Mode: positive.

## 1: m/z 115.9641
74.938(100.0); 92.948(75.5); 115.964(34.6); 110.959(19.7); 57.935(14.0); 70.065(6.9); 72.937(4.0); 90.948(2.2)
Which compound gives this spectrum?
Reads as inorganic or metal-containing ion. (p = 0.80). Retention 15 s.

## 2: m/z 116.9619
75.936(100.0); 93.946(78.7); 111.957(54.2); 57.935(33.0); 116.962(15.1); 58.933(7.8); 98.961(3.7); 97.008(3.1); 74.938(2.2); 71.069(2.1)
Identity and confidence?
Reads as inorganic or metal-containing ion. (p = 0.80). Retention 15 s.

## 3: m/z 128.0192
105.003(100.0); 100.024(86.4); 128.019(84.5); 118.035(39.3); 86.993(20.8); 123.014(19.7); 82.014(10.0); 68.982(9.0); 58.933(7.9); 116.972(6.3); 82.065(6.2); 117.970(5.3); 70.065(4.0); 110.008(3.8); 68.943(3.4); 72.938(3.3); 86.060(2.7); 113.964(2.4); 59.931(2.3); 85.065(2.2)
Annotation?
Likely magnesium adduct ion: MgC3H6NO3+. (p = 0.73). Retention 16 s.

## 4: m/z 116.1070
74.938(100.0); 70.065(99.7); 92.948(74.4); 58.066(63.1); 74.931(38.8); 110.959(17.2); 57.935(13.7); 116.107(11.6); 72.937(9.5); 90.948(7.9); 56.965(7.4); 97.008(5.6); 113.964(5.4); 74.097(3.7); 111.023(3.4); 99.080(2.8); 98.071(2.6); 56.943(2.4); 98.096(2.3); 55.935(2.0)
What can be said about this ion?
Ion formula C6H14NO+; adduct and structure open. This scan alone may not settle the call. Some main peaks are unassigned, so the spectrum may be mixed. Retention 18 s.

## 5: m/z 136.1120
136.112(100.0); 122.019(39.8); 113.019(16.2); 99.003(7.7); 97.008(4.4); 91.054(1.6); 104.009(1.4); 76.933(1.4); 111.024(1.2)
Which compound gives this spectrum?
Ion formula C9H14N+; adduct and structure open. Retention 21 s.

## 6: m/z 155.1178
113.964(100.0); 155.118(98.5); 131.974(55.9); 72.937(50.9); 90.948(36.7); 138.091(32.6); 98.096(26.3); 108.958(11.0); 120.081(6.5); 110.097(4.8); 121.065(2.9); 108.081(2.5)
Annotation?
Ion formula probably C8H15N2O+. Some main peaks are unassigned, so the spectrum may be mixed. Retention 31 s.

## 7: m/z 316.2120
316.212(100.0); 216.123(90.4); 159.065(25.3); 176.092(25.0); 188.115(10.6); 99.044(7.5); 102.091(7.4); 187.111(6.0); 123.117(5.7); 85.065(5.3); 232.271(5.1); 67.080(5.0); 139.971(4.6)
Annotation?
Tentatively COC(=O)CCC(=O)OCCN1C(C)(C)CC(O)CC1(C)C (C16H29NO5, [M+H]+). (p = 0.63). Retention 65 s.
Ranked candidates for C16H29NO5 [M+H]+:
  COC(=O)CCC(=O)OCCN1C(C)(C)CC(O)CC1(C)C: 63%
  C=C(CC(=O)OC)OOCCN1C(C)(C)CC(O)CC1(C)C: 6%
  COC(=O)CCC(=O)OCCN1C(C)(C)CCC(O)C1(C)C: 3%
  other: 28%
Peaks:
  85.065: C5H9O+
  99.044: C5H7O2+
  102.091: C5H12NO+
  123.117: C9H15+ loss of C7H15NO5
  159.065: C7H11O4+ loss of C9H19NO
  176.092: C7H14NO4+ loss of C9H16O
  187.111: C13H15O+ loss of C3H15NO4
  216.123: C10H18NO4+ loss of C6H12O
  316.212: precursor

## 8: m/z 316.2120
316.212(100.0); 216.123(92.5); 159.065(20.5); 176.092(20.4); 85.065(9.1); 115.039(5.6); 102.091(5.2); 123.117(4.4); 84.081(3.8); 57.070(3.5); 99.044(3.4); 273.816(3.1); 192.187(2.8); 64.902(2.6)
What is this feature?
Tentatively COC(=O)CCC(=O)OCCN1C(C)(C)CC(O)CC1(C)C (C16H29NO5, [M+H]+). (p = 0.65). Retention 87 s.
Ranked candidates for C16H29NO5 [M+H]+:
  COC(=O)CCC(=O)OCCN1C(C)(C)CC(O)CC1(C)C: 65%
  C=C(CC(=O)OC)OOCCN1C(C)(C)CC(O)CC1(C)C: 6%
  COC(=O)CCC(=O)OCCN1C(C)(C)CCC(O)C1(C)C: 3%
  other: 26%
Peaks:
  84.081: C5H10N+
  85.065: C5H9O+
  102.091: C5H12NO+
  115.039: C5H7O3+
  123.117: C9H15+ loss of C7H15NO5
  159.065: C7H11O4+ loss of C9H19NO
  176.092: C7H14NO4+ loss of C9H16O
  216.123: C10H18NO4+ loss of C6H12O
  316.212: precursor

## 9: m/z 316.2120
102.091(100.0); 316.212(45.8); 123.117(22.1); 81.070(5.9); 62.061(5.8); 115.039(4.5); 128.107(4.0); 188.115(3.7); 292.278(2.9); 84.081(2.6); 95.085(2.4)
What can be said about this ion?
Ion C16H30NO5+, likely [M+H]+ of C16H29NO5; structure open. Class: Fatty Acyls. (p = 0.90). Retention 117 s.
Ranked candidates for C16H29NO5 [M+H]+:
  COC(=O)CCC(=O)OCCN1C(C)(C)CC(O)CC1(C)C: 11%
  CC1(C)CC(OC(=O)CCCC(=O)O)CC(C)(C)N1CCO (in silico): 3%
  COC(=O)CCC(=O)OC1CC(C)(C)N(CCO)C(C)(C)C1 (in silico): 3%
  other: 83%
Peaks:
  62.061: C2H8NO+
  81.070: C6H9+
  102.091: C5H12NO+
  115.039: C5H7O3+
  123.117: C9H15+ loss of C7H15NO5
  316.212: precursor

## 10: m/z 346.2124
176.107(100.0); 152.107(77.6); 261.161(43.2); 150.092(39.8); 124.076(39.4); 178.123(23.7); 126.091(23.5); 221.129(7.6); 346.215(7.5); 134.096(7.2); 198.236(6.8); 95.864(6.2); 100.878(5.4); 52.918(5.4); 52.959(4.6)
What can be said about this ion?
Ion formula probably C19H28N3O3+. (p = 0.60). Retention 147 s.
Peaks:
  124.076: C7H10NO+
  126.091: C7H12NO+
  134.096: C9H12N+
  150.092: C9H12NO+ loss of C10H16N2O2
  152.107: C9H14NO+ loss of C10H14N2O2
  176.107: C11H14NO+ loss of C8H14N2O2
  178.123: C11H16NO+ loss of C8H12N2O2
  221.129: C12H17N2O2+ loss of C7H11NO
  346.215: precursor

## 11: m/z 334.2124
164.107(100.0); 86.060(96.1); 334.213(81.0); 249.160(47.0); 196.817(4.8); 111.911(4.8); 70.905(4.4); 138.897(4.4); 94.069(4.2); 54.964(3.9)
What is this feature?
Ion C18H28N3O3+, likely [M+H]+ of C18H27N3O3; structure open. (p = 0.82). Retention 147 s.
Peaks:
  86.060: C4H8NO+
  164.107: C10H14NO+ loss of C8H14N2O2
  249.160: C14H21N2O2+ loss of C4H7NO
  334.213: precursor

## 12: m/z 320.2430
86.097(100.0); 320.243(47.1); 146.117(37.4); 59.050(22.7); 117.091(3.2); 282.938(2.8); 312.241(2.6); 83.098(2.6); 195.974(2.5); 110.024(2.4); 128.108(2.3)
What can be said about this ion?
Fragments with one fitting formula: 146.117 C7H16NO2+, 86.097 C5H12N+, 59.050 C3H7O+. Possible markers: 86.097 (leucine or isoleucine immonium). Tentative formulas, best first: C16H34NO5+ (score 0.86, explains 69%). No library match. Retention 150 s.

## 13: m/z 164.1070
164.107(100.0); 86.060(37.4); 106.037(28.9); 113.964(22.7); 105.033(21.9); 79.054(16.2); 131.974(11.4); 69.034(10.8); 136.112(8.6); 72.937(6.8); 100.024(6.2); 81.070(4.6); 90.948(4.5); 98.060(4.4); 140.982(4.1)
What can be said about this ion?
Ion C10H14NO+, likely [M+H]+ of C10H13NO; structure open. (p = 0.75). Retention 158 s.
Ranked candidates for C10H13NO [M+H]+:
  N-Propylbenzamide, CCCNC(=O)c1ccccc1: 23%
  1-cyclohexa-1,5-dien-1-ylpyrrolidin-2-one, O=C1CCCN1C1=CCCC=C1: 4%
  other: 73%
Peaks:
  69.034: C4H5O+ loss of C6H9N
  79.054: C6H7+ loss of C4H7NO
  81.070: C6H9+ loss of C4H5NO
  86.060: C4H8NO+ loss of C6H6
  98.060: C5H8NO+ loss of C5H6
  105.033: C7H5O+ loss of C3H9N
  136.112: C9H14N+ loss of CO
  164.107: precursor

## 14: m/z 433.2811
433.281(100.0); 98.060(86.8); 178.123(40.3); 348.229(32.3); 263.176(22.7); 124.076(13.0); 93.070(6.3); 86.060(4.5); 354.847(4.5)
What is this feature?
Likely O=C1CCCN1CCC(CC(CCN1CCCC1=O)N1CCCC1=O)N1CCCC1=O (C23H36N4O4, [M+H]+). (p = 0.70). Retention 165 s.
Ranked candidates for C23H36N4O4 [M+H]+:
  O=C1CCCN1CCC(CC(CCN1CCCC1=O)N1CCCC1=O)N1CCCC1=O: 70%
  other: 30%
Peaks:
  86.060: C4H8NO+
  93.070: C7H9+
  98.060: C5H8NO+
  124.076: C7H10NO+
  178.123: C11H16NO+
  263.176: C15H23N2O2+ loss of C8H14N2O2
  433.281: precursor

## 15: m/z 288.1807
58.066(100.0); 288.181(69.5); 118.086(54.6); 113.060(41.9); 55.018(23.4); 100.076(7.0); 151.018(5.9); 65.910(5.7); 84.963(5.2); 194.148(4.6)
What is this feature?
Ion formula probably C14H26NO5+. (p = 0.68). Retention 167 s.
Peaks:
  55.018: C3H3O+
  58.066: C3H8N+
  100.076: C5H10NO+ loss of C9H16O4
  113.060: C6H9O2+ loss of C8H17NO3
  118.086: C5H12NO2+ loss of C9H14O3
  288.181: precursor

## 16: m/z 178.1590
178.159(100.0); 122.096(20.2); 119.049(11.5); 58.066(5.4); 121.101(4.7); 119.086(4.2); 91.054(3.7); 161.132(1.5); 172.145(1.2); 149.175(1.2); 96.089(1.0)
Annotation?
Ion C12H20N+, likely [M+H]+ of C12H19N; structure open. (p = 0.81). Retention 170 s.
Peaks:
  58.066: C3H8N+ loss of C9H12
  91.054: C7H7+ loss of C5H13N
  119.086: C9H11+ loss of C3H9N
  121.101: C9H13+ loss of C3H7N
  122.096: C8H12N+ loss of C4H8
  161.132: C12H17+ loss of NH3
  178.159: precursor

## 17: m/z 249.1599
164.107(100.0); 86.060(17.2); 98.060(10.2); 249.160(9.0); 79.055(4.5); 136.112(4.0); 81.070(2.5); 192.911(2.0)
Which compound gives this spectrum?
Ion C14H21N2O2+, likely [M+H]+ of C14H20N2O2; structure open. (p = 0.84). Retention 171 s.
Peaks:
  79.055: C6H7+ loss of C8H14N2O2
  86.060: C4H8NO+ loss of C10H13NO
  98.060: C5H8NO+ loss of C9H13NO
  164.107: C10H14NO+ loss of C4H7NO
  249.160: precursor

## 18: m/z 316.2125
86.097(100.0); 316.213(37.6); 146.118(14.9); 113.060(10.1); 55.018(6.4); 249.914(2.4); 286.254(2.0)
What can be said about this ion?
Ion C16H30NO5+, likely [M+H]+ of C16H29NO5; structure open. This scan alone may not settle the call. (p = 0.73). Retention 179 s.
Peaks:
  55.018: C3H3O+
  86.097: C5H12N+
  113.060: C6H9O2+
  146.118: C7H16NO2+ loss of C9H14O3
  316.213: precursor

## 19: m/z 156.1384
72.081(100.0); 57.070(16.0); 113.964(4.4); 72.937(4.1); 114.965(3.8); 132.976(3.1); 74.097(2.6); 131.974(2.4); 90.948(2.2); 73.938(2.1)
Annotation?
Ion C9H18NO+, likely [M+H]+ of C9H17NO; structure open. (p = 0.72). Retention 202 s.
Peaks:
  57.070: C4H9+ loss of C5H9NO
  72.081: C4H10N+ loss of C5H8O

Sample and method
Mass spectrometer: Q Exactive
Method: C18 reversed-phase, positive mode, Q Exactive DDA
Run type: blank
Title: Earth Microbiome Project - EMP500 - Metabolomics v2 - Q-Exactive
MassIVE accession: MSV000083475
